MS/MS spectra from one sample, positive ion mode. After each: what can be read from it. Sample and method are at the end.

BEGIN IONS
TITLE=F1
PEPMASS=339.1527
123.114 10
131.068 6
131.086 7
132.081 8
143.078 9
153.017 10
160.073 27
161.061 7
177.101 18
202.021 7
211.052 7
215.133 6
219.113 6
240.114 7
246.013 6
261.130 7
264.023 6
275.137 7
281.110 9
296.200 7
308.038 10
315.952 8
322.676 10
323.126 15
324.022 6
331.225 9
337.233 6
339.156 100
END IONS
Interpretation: Losses from the precursor: CH2O2 + H2O to 275.137, C6H10O5 to 177.101. Low-mass fragments fit 132.081 C9H10N+, 131.086 C10H11+. Formula: undetermined. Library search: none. Retention time: 56 s.

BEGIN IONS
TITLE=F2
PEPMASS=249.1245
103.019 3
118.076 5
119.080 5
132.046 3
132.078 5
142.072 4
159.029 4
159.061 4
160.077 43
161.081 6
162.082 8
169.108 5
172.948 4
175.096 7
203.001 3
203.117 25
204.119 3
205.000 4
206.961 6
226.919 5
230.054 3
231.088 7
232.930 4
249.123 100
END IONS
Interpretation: Best ion formula, uncertain: C13H17N2O3+. This scan alone may not settle the call. Retention time: 88 s.

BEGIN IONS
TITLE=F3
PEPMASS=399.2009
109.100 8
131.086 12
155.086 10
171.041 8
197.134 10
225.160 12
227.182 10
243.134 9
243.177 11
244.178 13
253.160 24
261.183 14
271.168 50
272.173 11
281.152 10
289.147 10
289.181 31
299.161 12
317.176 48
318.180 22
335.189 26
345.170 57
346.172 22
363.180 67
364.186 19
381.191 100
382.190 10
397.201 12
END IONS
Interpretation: Ion C20H31O8+, likely [M+H]+ of C20H30O8; structure open. Retention time: 152 s.
Peak formulas, by exact mass: 381.191 C20H29O7+ (H2O lost); 363.180 C20H27O6+ (2 H2O lost); 345.170 C20H25O5+ (3 H2O lost); 317.176 C19H25O4+ (CH6O4 lost); 289.181 C18H25O3+; 271.168 C18H23O2+; 253.160 C18H21O+; 197.134 C15H17+; 155.086 C12H11+; 131.086 C10H11+

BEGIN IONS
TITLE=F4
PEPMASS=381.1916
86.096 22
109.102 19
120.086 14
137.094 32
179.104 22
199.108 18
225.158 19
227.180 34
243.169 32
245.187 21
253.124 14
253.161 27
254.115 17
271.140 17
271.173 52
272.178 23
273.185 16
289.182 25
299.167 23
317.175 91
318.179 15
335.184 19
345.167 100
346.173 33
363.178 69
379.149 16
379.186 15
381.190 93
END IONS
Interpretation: Losses from the precursor: CH2O2 + H2O to 317.175. Low-mass fragments fit 109.102 C8H13+, 86.096 C5H12N+. Commonly read as 86.096 (leucine or isoleucine immonium), though other structures fit. Formula: undetermined. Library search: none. Retention time: 153 s.

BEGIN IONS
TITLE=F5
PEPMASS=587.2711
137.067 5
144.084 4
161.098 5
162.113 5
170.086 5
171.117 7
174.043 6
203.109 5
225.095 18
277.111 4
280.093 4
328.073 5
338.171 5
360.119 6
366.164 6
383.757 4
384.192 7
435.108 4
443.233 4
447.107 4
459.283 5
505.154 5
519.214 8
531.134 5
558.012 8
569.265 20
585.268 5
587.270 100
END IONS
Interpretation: Losses from the precursor: C8H13NO5 to 384.192. Low-mass fragments fit 171.117 C13H15+, 162.113 C7H16NO3+. Formula: undetermined. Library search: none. Retention time: 158 s.

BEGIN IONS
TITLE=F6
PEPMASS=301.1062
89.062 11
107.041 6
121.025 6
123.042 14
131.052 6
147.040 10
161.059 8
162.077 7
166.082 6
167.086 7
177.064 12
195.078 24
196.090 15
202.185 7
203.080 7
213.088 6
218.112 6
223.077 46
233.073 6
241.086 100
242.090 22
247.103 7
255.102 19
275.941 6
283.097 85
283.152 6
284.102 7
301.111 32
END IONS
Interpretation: Ion C17H17O5+, likely [M+H]+ of C17H16O5; structure open. Retention time: 173 s.
Peak formulas, by exact mass: 283.097 C17H15O4+ (H2O lost); 255.102 C16H15O3+ (CH2O2 lost); 241.086 C15H13O3+ (C2H4O2 lost); 223.077 C15H11O2+ (C2H6O3 lost); 167.086 C13H11+; 161.059 C10H9O2+

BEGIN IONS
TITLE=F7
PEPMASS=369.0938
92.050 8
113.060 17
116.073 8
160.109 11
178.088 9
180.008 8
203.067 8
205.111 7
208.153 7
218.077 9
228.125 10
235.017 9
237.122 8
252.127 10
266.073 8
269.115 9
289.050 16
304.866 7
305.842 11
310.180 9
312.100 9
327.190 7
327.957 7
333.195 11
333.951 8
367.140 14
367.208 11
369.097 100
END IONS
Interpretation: Best ion formula, uncertain: C18H18NaO7+. Retention time: 173 s.

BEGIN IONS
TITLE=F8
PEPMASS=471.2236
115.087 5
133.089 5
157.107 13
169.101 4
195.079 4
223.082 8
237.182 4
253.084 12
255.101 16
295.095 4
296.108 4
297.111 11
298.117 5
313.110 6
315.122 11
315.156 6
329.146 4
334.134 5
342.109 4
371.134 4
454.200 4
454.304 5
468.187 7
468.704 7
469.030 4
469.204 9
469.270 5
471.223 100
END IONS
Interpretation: Low-mass fragments fit 169.101 C13H13+, 115.087 C5H11N2O+. Formula: undetermined. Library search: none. Retention time: 174 s.

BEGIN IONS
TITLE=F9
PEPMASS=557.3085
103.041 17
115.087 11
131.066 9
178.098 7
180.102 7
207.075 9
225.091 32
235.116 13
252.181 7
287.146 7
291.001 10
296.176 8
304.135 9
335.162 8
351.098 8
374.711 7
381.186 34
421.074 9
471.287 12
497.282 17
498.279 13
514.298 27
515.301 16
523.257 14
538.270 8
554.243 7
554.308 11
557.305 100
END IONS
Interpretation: Losses from the precursor: C2H2O to 515.301. Low-mass fragments fit 115.087 C5H11N2O+. Formula: undetermined. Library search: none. Retention time: 174 s.

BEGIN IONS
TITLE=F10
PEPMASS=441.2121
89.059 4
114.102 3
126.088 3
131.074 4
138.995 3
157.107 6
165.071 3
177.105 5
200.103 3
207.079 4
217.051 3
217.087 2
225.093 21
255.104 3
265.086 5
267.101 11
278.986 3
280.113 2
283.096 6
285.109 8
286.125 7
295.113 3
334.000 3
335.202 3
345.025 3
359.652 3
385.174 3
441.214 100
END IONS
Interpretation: Low-mass fragments fit 165.071 C13H9+, 114.102 C5H12N3+, 89.059 C4H9O2+. Commonly read as 89.059 (polyethylene glycol unit), though other structures fit. Formula: undetermined. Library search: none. Retention time: 178 s.

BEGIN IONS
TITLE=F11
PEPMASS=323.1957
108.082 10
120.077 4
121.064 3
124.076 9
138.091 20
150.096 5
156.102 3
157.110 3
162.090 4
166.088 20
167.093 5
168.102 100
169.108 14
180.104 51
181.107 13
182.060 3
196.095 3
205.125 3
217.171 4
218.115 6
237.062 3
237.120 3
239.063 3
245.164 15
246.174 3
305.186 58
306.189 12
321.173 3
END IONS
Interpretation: Best ion formula, uncertain: C17H27N2O4+. Retention time: 195 s.
Peak formulas, by exact mass: 305.186 C17H25N2O3+ (H2O lost); 245.164 C15H21N2O+ (C2H6O3 lost); 168.102 C9H14NO2+; 138.091 C8H12NO+; 124.076 C7H10NO+

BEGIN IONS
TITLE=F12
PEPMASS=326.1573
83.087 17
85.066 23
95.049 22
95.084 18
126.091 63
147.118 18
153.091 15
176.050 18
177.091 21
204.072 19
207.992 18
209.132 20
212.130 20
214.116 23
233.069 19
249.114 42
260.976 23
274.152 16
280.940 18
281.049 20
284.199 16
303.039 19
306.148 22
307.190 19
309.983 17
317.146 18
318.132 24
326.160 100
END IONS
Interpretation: Low-mass fragments fit 147.118 C11H15+, 83.087 C6H11+. Formula: undetermined. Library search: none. Retention time: 222 s.

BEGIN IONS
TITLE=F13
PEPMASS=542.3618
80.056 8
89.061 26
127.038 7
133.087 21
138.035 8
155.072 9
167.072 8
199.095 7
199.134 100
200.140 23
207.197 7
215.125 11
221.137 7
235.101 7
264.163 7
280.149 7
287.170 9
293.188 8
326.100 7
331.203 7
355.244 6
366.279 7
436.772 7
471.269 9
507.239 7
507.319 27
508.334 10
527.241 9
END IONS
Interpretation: Low-mass fragments fit 89.061 C4H9O2+. Commonly read as 89.061 (polyethylene glycol unit), though other structures fit. Formula: undetermined. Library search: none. Retention time: 244 s.

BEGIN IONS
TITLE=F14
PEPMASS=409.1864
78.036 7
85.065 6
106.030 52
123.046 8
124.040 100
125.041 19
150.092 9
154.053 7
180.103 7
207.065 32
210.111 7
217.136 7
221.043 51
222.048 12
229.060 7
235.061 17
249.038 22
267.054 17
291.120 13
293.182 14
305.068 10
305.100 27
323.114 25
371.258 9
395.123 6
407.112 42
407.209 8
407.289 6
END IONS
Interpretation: Low-mass fragments fit 150.092 C9H12NO+, 124.040 C6H6NO2+. Formula: undetermined. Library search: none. Retention time: 249 s.

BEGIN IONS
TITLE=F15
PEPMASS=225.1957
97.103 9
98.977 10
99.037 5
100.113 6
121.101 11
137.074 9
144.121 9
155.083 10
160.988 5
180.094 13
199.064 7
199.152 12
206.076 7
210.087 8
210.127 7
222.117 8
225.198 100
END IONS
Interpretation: Best ion formula, uncertain: C13H25N2O+. This scan alone may not settle the call. Retention time: 268 s.

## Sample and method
Organism: Homo sapiens
Mass spectrometer: maXis impact HD
Material: stool (fecal swab)
Extract: 90% ethanol-water
Method: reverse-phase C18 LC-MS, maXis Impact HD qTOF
Title: American Gut Phase 1 - Metabolomics
